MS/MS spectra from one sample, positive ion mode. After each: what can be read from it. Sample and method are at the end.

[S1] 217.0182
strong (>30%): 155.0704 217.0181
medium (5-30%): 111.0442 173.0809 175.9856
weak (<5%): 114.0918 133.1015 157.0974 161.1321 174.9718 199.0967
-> Fragments with one fitting formula: 111.0442 C6H7O2+. Formula: undetermined. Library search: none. tR 27.5 min.

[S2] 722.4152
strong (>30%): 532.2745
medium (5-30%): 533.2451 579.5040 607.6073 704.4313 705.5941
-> Best ion formula, uncertain: C42H57N3NaO6+. A better scan would help confirm this. tR 28.2 min.

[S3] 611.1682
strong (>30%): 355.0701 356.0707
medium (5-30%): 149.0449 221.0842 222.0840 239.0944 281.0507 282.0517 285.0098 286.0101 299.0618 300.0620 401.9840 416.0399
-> Likely siloxane background ion. tR 29.3 min.

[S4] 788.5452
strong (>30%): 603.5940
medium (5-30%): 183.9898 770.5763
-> Best ion formula, uncertain: C42H79NO10P+. A better scan would help confirm this. tR 30.0 min.

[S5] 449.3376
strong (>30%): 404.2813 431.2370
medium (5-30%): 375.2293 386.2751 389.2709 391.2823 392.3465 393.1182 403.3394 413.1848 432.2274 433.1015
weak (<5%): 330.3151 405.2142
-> Best ion formula, uncertain: C26H45N2O4+. Some main peaks are unassigned, so the spectrum may be mixed. tR 30.2 min.

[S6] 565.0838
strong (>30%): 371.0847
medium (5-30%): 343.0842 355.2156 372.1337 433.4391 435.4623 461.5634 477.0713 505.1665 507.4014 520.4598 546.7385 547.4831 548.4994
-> Best ion formula, uncertain: C16H27N2O16P2+. A better scan would help confirm this. tR 30.9 min.

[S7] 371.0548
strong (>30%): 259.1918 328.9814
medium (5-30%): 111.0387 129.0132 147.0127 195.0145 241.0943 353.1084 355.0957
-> Likely metal adduct ion. A better scan would help confirm this. tR 31.0 min.

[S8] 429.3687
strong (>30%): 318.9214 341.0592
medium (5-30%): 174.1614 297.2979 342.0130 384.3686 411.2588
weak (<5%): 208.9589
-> Likely siloxane background ion. A better scan would help confirm this. tR 31.2 min.

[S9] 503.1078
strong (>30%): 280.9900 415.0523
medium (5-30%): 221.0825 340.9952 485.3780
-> Likely siloxane background ion. A better scan would help confirm this. tR 31.6 min.

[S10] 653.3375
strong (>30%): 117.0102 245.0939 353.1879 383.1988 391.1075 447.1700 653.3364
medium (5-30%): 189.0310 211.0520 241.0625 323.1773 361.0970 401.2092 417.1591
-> Best ion formula, uncertain: C34H55O8P2+. tR 31.8 min.
Assigned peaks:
- 653.3364: C34H55O8P2+ precursor
- 447.1700: C20H33O7P2+
- 417.1591: C19H31O6P2+
- 391.1075: C16H25O7P2+
- 383.1988: C20H32O5P+
- 361.0970: C15H23O6P2+
- 353.1879: C19H30O4P+
- 323.1773: C18H28O3P+
- 245.0939: C11H18O4P+
- 241.0625: C11H14O4P+
- 211.0520: C10H12O3P+
- 189.0310: C7H10O4P+

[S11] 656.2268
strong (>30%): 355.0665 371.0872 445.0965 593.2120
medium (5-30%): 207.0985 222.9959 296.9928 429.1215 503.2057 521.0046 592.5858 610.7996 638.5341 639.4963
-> Candidate ion formulas, none certain: C32H38N3O10S+ (score 0.11, explains 72%). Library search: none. tR 32.0 min.

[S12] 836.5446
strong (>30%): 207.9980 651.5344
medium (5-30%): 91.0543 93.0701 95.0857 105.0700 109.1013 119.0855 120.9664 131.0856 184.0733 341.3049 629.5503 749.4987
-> The ion is C46H79NO10P+. tR 32.3 min.
Assigned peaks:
- 629.5503: C41H73O4+
- 341.3049: C21H41O3+
- 184.0733: C5H15NO4P+
- 131.0856: C10H11+
- 119.0855: C9H11+
- 109.1013: C8H13+
- 105.0700: C8H9+
- 95.0857: C7H11+
- 93.0701: C7H9+
- 91.0543: C7H7+

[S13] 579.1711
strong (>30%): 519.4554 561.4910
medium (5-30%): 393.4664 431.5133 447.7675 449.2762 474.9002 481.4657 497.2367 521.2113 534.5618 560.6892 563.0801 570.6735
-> Best ion formula, uncertain: C27H31O14+. Some main peaks are unassigned, so the spectrum may be mixed. tR 32.5 min.

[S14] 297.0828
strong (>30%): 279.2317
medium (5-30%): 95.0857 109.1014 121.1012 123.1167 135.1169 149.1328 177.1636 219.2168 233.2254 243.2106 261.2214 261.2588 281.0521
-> Fragments with one fitting formula: 95.0857 C7H11+. Formula: undetermined. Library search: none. tR 32.6 min.

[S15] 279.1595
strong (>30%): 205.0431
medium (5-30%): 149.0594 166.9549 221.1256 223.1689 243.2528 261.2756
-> The ion is C16H23O4+. A better scan would help confirm this. Some main peaks are unassigned, so the spectrum may be mixed. tR 33.4 min.

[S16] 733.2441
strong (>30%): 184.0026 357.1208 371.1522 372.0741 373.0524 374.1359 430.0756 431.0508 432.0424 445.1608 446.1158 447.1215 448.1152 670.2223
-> Candidate ion formulas, none certain: C34H41N2O16+ (score 0.26, explains 96%). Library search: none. tR 35.0 min.

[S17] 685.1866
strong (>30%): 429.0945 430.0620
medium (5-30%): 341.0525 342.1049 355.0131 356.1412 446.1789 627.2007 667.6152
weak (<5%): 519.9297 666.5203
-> Likely siloxane background ion. A better scan would help confirm this. tR 35.5 min.

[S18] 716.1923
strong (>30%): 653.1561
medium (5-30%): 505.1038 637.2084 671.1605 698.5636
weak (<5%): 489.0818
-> Candidate ion formulas, none certain: C28H40NNaO17P+ (score 0.15, explains 72%). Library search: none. tR 37.4 min.

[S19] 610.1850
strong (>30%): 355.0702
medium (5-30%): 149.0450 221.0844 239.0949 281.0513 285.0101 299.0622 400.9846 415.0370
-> Likely siloxane background ion. tR 37.4 min.

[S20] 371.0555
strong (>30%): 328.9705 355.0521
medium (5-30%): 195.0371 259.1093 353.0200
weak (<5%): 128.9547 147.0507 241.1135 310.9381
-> Likely metal adduct ion. A better scan would help confirm this. tR 38.1 min.

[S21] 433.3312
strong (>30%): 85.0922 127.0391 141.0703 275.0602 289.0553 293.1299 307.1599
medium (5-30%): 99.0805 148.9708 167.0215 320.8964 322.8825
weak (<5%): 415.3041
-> Fragments with one fitting formula: 141.0703 C11H9+, 127.0391 C6H7O3+, 99.0805 C6H11O+. Formula: undetermined. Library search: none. tR 38.3 min.

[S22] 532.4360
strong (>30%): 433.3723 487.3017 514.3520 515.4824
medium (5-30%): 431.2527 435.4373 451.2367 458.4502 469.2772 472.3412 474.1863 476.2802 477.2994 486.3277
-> Best ion formula, uncertain: C33H58NO4+. Some main peaks are unassigned, so the spectrum may be mixed. tR 38.4 min.

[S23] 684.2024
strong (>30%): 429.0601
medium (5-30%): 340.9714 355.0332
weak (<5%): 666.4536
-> Likely siloxane background ion. A better scan would help confirm this. tR 38.5 min.

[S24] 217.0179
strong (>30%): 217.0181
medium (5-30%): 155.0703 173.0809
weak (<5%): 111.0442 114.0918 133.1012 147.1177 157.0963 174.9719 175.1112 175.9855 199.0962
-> Fragments with one fitting formula: 111.0442 C6H7O2+. Formula: undetermined. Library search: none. tR 38.5 min.

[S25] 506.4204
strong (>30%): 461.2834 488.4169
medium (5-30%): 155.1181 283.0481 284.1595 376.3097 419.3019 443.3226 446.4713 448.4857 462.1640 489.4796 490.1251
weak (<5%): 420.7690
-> Best ion formula, uncertain: C31H56NO4+. Some main peaks are unassigned, so the spectrum may be mixed. tR 38.9 min.

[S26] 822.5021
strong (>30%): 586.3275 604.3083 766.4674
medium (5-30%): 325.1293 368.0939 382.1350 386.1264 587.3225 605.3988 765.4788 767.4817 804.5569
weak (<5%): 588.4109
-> C48H69N3NaO7+; most likely C48H69N3O7 as [M+Na]+. No structure assigned. A better scan would help confirm this. tR 39.2 min.
Assigned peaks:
- 382.1350: C27H16N3+
- 325.1293: C16H21O7+
Possible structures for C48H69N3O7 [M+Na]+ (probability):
- CC(C)(C)c1cc(Cn2c(=O)n(Cc3cc(C(C)(C)C)c(O)c(C(C)(C)C)c3)c(=O)n(Cc3cc(C(C)(C)C)c(O)c(C(C)(C)CO)c3)c2=O)cc(C(C)(C)C)c1O (in silico), p=0.05
- CC(C)(C)c1cc(Cn2c(=O)n(Cc3cc(C(C)(C)C)c(O)c(C(C)(C)C)c3)c(=O)n(C(O)c3cc(C(C)(C)C)c(O)c(C(C)(C)C)c3)c2=O)cc(C(C)(C)C)c1O (in silico), p=0.03
- CC(C)(C)c1cc(Cn2c(=O)n(Cc3cc(C(C)(C)C)c(O)c(C(C)(C)C)c3)c(=O)n(Cc3cc(C(C)(C)C)c(O)c(C(C)(C)C)c3O)c2=O)cc(C(C)(C)C)c1O (in silico), p=0.03
- not listed, p=0.89

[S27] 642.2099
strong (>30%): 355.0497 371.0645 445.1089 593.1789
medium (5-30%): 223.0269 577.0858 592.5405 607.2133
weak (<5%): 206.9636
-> Likely siloxane background ion. A better scan would help confirm this. tR 39.3 min.

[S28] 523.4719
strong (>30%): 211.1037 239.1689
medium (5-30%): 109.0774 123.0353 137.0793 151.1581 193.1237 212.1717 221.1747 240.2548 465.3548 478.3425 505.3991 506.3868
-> The ion is C33H63O4+. A better scan would help confirm this. tR 39.4 min.

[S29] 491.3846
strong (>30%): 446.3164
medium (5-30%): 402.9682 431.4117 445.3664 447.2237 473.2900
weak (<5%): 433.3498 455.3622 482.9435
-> Candidate ion formulas, none certain: C29H51N2O4+ (score 0.18, explains 39%). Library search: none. tR 39.8 min.

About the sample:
Organism or sample type: Mus musculus
MS platform: LTQ Orbitrap Velos Pro
Treatment: mock inoculation (PBS)
Method: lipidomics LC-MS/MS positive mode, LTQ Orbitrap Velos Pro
Time: 7 days
Material: lung
Study: Mouse lung lipidomics response to a wild type infectious clone of H7N9 Influenza virus and mutants
Keywords: omics, lipidomics, H7N9
Repository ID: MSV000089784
